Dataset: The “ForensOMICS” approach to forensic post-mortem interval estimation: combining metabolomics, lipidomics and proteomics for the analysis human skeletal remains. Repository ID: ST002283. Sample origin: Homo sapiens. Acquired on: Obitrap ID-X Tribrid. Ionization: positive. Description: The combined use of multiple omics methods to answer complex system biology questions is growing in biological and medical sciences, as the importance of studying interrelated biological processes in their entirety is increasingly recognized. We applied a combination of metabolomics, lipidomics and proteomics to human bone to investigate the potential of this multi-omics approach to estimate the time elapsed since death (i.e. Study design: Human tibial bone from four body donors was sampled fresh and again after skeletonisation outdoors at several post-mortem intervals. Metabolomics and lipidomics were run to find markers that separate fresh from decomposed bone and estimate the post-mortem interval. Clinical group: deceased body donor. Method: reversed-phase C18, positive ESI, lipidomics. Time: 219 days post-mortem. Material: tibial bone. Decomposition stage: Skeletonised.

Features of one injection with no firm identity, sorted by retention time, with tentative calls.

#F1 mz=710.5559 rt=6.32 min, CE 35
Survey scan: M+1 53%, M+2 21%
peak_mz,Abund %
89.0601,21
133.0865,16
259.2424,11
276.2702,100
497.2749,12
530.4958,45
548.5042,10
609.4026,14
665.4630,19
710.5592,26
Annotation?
Tentative composition C41H76NO8+.

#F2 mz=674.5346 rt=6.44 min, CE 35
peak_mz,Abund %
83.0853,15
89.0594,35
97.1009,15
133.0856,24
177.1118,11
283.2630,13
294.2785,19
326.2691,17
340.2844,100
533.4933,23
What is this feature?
Tentative composition C41H72NO6+. The spectrum may be mixed.
Annotated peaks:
- 83.0853 C6H11+
- 97.1009 C7H13+
- 283.2630 C18H35O2+
- 294.2785 C19H36NO+
- 326.2691 C19H36NO3+
- 340.2844 C20H38NO3+

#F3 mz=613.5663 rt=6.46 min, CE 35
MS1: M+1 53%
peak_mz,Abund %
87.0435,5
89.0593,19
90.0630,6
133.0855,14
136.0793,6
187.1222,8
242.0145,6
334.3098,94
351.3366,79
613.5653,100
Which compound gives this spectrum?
Likely formula C40H72N2O2 ([M+H]+, ion C40H73N2O2+).
Ranked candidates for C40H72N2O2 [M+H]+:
- CCCCCC=CCC=CCCCCCCCC(=O)NCC(C)CNC(=O)CCCCCCCC=CCC=CCCCCC (0.25)
- CCCCCC=CCC=CCCCCCCCC(=O)NCCCCNC(=O)CCCCCCCC=CCC=CCCCCC (0.25)
- other (0.50)
Annotated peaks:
- 87.0435 C4H7O2+
- 187.1222 C12H15N2+
- 334.3098 C22H40NO+
- 351.3366 C22H43N2O+
- 613.5653 C40H73N2O2+ precursor
